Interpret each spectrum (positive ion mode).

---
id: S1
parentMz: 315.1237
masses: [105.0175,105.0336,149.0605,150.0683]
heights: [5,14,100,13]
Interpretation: Likely Diethylene glycol dibenzoate, O=C(OCCOCCOC(=O)c1ccccc1)c1ccccc1 (C18H18O5, [M+H]+). Confidence 0.89. RT = 1.9 min.
Fragment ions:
- 105.0175: C3H5O4+
- 105.0336: C7H5O+ benzoyl
- 149.0605: C9H9O2+ (piece *CCOC(=O)c1ccccc1)
Ranked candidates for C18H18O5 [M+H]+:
- 0.89 Diethylene glycol dibenzoate, O=C(OCCOCCOC(=O)c1ccccc1)c1ccccc1
- 0.11 something else

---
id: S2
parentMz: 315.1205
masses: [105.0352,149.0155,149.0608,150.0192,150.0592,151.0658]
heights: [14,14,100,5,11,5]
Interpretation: Likely Diethylene glycol dibenzoate, O=C(OCCOCCOC(=O)c1ccccc1)c1ccccc1 (C18H18O5, [M+H]+). A better scan would help confirm this. Confidence 0.87. RT = 1.9 min.
Fragment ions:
- 105.0352: C7H5O+ benzoyl
- 149.0608: C9H9O2+ (piece *CCOC(=O)c1ccccc1)
Ranked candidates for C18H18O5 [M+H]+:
- 0.87 Diethylene glycol dibenzoate, O=C(OCCOCCOC(=O)c1ccccc1)c1ccccc1
- 0.13 something else

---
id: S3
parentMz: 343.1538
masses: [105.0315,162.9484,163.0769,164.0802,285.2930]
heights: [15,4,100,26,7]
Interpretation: Likely Di(propylene glycol) dibenzoate, CC(COCC(C)OC(=O)c1ccccc1)OC(=O)c1ccccc1 or a close isomer (C20H22O5, [M+H]+). A better scan would help confirm this. Confidence 0.79. RT = 2.0 min.
Fragment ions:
- 163.0769: C10H11O2+
Ranked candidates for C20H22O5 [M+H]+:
- 0.39 Di(propylene glycol) dibenzoate, CC(COCC(C)OC(=O)c1ccccc1)OC(=O)c1ccccc1
- 0.09 2-(2-benzoyloxypropoxy)propyl benzoate, CC(COC(=O)c1ccccc1)OCC(C)OC(=O)c1ccccc1
- 0.08 3-(3-benzoyloxypropoxy)propyl benzoate, O=C(OCCCOCCCOC(=O)c1ccccc1)c1ccccc1
- 0.07 2-(1-benzoyloxypropan-2-yloxy)propyl benzoate, CC(COC(=O)c1ccccc1)OC(C)COC(=O)c1ccccc1
- 0.37 something else

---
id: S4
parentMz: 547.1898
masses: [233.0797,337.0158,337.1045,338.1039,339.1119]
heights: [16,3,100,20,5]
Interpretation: Tentative formulas, best first: C26H31N2O11+ (score 0.15, explains 79%). RT = 2.0 min

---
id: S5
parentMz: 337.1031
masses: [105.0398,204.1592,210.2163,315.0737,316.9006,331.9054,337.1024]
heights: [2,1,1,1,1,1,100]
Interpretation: Best ion formula, uncertain: C18H18NaO5+. Another ion of the same compound would help confirm this. RT = 2.2 min

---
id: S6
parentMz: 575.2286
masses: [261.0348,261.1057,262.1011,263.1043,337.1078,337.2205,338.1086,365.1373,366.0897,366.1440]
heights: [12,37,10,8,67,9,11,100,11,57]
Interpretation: Ion C31H36NaO9+, likely [M+Na]+ of C31H36O9; structure open. A better scan would help confirm this. Confidence 0.74. RT = 2.2 min

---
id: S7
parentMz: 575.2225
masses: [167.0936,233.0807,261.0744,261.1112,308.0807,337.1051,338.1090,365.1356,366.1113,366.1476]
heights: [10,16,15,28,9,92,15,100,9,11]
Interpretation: Ion C31H36NaO9+, likely [M+Na]+ of C31H36O9; structure open. Confidence 0.75. RT = 2.3 min

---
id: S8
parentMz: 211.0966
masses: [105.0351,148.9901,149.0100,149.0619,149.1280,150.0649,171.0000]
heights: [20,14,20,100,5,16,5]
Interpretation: Composition C11H15O4+; not identified further. A better scan would help confirm this. Much of the strong signal is not assigned to this ion. RT = 2.3 min

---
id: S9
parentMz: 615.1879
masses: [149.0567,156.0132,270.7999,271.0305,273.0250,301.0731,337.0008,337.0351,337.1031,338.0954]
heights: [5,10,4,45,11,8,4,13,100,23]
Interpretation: Unknown. RT = 2.5 min

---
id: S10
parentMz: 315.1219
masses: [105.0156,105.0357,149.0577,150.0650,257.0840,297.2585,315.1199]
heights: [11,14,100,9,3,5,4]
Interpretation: Composition C18H19O5+; not identified further. A better scan would help confirm this. Much of the strong signal is not assigned to this ion. RT = 2.5 min

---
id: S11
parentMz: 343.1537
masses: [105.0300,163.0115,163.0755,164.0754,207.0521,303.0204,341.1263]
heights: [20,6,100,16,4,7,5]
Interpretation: Tentatively Di(propylene glycol) dibenzoate, CC(COCC(C)OC(=O)c1ccccc1)OC(=O)c1ccccc1 (C20H22O5, [M+H]+). A better scan would help confirm this. Confidence 0.50. RT = 2.5 min.
Fragment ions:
- 163.0755: C10H11O2+
Ranked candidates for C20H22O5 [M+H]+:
- 0.50 Di(propylene glycol) dibenzoate, CC(COCC(C)OC(=O)c1ccccc1)OC(=O)c1ccccc1
- 0.07 2-(2-benzoyloxypropoxy)propyl benzoate, CC(COC(=O)c1ccccc1)OCC(C)OC(=O)c1ccccc1
- 0.05 3-(3-benzoyloxypropoxy)propyl benzoate, O=C(OCCCOCCCOC(=O)c1ccccc1)c1ccccc1
- 0.38 something else

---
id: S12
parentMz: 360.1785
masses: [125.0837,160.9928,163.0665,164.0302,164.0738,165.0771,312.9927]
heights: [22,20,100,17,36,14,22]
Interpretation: Best ion formula, uncertain: C20H26NO5+. A better scan would help confirm this. Much of the strong signal is not assigned to this ion. RT = 2.6 min

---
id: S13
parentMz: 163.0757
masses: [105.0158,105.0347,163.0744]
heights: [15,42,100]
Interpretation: Composition C10H11O2+; not identified further. A better scan would help confirm this. Confidence 0.97. RT = 2.6 min.
Fragment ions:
- 105.0347: C7H5O+ (C3H6O lost)
- 163.0744: C10H11O2+ precursor
Ranked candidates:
- 0.21 Benzoylacetone, CC(=O)CC(=O)c1ccccc1 as [M+H]+
- 0.09 Allyl benzoate, C=CCOC(=O)c1ccccc1 as [M+H]+
- 0.08 3-hydroxypropyl benzoate, O=C(OCCCO)c1ccccc1 as [M+H-H2O]+
- 0.62 something else

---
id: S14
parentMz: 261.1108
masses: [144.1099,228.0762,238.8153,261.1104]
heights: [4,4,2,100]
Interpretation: Best ion formula, uncertain: C13H18NaO4+. Another ion of the same compound would help confirm this. RT = 2.7 min

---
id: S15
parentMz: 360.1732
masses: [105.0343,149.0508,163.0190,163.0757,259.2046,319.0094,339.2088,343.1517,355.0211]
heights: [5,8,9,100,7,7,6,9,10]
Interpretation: Tentative formulas, best first: C20H27NO3P+ (score 0.15, explains 65%). RT = 2.7 min

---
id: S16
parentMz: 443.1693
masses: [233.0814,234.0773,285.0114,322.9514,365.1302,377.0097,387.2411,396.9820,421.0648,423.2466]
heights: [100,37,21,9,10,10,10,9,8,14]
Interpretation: Best ion formula, uncertain: C22H28NaO8+. A better scan would help confirm this. Confidence 0.76. RT = 2.8 min.
Fragment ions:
- 233.0814: C13H13O4+

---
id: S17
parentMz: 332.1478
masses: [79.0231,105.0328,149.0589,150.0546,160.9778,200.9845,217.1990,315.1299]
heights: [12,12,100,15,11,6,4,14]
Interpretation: Likely Diethylene glycol dibenzoate, O=C(OCCOCCOC(=O)c1ccccc1)c1ccccc1 (C18H18O5, [M+NH4]+). Confidence 0.84. RT = 2.8 min.
Fragment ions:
- 105.0328: C7H5O+ benzoyl
- 149.0589: C9H9O2+ (piece *CCOC(=O)c1ccccc1)
- 150.0546: C8H8NO2+
Ranked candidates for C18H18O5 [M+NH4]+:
- 0.84 Diethylene glycol dibenzoate, O=C(OCCOCCOC(=O)c1ccccc1)c1ccccc1
- 0.16 something else

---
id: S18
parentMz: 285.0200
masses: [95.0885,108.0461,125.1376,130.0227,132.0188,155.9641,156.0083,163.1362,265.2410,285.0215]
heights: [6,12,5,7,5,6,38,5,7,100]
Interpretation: Sulfaclozine, Nc1ccc(S(=O)(=O)Nc2cncc(Cl)n2)cc1 or a close isomer (C10H9ClN4O2S, [M+H]+). RT = 2.8 min

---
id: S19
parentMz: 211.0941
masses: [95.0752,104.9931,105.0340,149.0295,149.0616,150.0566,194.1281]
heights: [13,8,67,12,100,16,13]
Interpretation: Likely 2-(2-Hydroxyethoxy)ethyl benzoate, O=C(OCCOCCO)c1ccccc1 (C11H14O4, [M+H]+). A better scan would help confirm this. Confidence 0.75. RT = 2.8 min.
Fragment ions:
- 105.0340: C7H5O+ benzoyl
- 149.0616: C9H9O2+ (piece *CCOC(=O)c1ccccc1)
Ranked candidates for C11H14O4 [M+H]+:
- 0.75 2-(2-Hydroxyethoxy)ethyl benzoate, O=C(OCCOCCO)c1ccccc1
- 0.25 something else

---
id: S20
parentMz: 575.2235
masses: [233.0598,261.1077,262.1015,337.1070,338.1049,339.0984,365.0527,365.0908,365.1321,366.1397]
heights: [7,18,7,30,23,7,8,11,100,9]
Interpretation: Ion C31H36NaO9+, likely [M+Na]+ of C31H36O9; structure open. Confidence 0.75. RT = 2.8 min.
Fragment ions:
- 261.1077: C13H18NaO4+
- 339.0984: C21H16NaO3+
- 365.0908: C17H17O9+
- 365.1321: C20H22NaO5+

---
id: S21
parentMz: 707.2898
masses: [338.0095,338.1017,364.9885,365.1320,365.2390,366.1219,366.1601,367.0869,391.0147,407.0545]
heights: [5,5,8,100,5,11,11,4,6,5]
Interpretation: No confident match or formula. RT = 2.9 min

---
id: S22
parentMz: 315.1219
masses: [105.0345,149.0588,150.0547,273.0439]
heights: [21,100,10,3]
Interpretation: Likely Diethylene glycol dibenzoate, O=C(OCCOCCOC(=O)c1ccccc1)c1ccccc1 (C18H18O5, [M+H]+). Confidence 0.82. RT = 3.0 min.
Fragment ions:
- 105.0345: C7H5O+ benzoyl
- 149.0588: C9H9O2+ (piece *CCOC(=O)c1ccccc1)
Ranked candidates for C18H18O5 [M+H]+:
- 0.82 Diethylene glycol dibenzoate, O=C(OCCOCCOC(=O)c1ccccc1)c1ccccc1
- 0.18 something else

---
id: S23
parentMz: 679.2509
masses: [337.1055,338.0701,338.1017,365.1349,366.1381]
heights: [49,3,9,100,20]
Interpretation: Tentative formulas, best first: C40H39O10+ (score 0.18, explains 96%). RT = 3.1 min

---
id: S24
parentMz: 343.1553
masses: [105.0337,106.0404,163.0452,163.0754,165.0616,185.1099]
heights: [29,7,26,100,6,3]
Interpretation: [M+H]+ of C20H22O5; a weak lead is Di(propylene glycol) dibenzoate, CC(COCC(C)OC(=O)c1ccccc1)OC(=O)c1ccccc1 or something close to it. A better scan would help confirm this. Confidence 0.68. RT = 3.1 min.
Fragment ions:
- 105.0337: C7H5O+
- 163.0754: C10H11O2+
Ranked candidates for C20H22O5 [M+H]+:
- 0.35 Di(propylene glycol) dibenzoate, CC(COCC(C)OC(=O)c1ccccc1)OC(=O)c1ccccc1
- 0.03 2-(2-benzoyloxypropoxy)propyl benzoate, CC(COC(=O)c1ccccc1)OCC(C)OC(=O)c1ccccc1
- 0.62 something else

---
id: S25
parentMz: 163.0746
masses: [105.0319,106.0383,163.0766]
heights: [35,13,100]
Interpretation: Tentatively Benzoylacetone, CC(=O)CC(=O)c1ccccc1 (C10H10O2, [M+H]+). Confidence 0.50. RT = 3.2 min.
Fragment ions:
- 105.0319: C7H5O+ (C3H6O lost)
- 163.0766: C10H11O2+ precursor
Ranked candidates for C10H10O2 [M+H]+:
- 0.50 Benzoylacetone, CC(=O)CC(=O)c1ccccc1
- 0.14 Allyl benzoate, C=CCOC(=O)c1ccccc1
- 0.36 something else

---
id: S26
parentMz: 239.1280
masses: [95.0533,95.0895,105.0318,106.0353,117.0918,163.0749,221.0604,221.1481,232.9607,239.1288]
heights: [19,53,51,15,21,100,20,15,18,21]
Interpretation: Composition C13H19O4+; not identified further. A better scan would help confirm this. RT = 3.2 min

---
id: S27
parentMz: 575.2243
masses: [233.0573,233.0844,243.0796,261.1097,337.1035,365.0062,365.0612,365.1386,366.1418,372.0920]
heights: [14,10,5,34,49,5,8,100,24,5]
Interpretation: Ion C31H36NaO9+, likely [M+Na]+ of C31H36O9; structure open. A better scan would help confirm this. Confidence 0.74. RT = 3.4 min.
Fragment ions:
- 365.0612: C18H14NaO7+

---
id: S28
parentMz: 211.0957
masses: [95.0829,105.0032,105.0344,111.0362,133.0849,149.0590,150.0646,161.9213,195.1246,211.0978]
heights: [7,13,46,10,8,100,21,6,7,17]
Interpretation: Likely 2-(2-Hydroxyethoxy)ethyl benzoate, O=C(OCCOCCO)c1ccccc1 (C11H14O4, [M+H]+). Likely class: Benzene and substituted derivatives. A better scan would help confirm this. Confidence 0.77. RT = 3.4 min.
Fragment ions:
- 105.0344: C7H5O+ benzoyl
- 149.0590: C9H9O2+ (piece *CCOC(=O)c1ccccc1)
- 211.0978: C11H15O4+ precursor
Ranked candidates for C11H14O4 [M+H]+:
- 0.77 2-(2-Hydroxyethoxy)ethyl benzoate, O=C(OCCOCCO)c1ccccc1
- 0.23 something else

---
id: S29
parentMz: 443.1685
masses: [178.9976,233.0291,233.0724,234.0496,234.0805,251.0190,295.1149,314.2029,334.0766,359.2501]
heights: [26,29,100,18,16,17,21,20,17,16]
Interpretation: Best ion formula, uncertain: C22H28NaO8+. A better scan would help confirm this. Much of the strong signal is not assigned to this ion. RT = 3.4 min

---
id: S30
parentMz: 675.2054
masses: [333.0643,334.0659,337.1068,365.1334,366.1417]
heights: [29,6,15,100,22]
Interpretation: Tentative formulas, best first: C29H39O18+ (score 0.16, explains 94%). RT = 3.4 min

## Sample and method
Organism listed for the study: Homo sapiens
MS platform: maXis
Study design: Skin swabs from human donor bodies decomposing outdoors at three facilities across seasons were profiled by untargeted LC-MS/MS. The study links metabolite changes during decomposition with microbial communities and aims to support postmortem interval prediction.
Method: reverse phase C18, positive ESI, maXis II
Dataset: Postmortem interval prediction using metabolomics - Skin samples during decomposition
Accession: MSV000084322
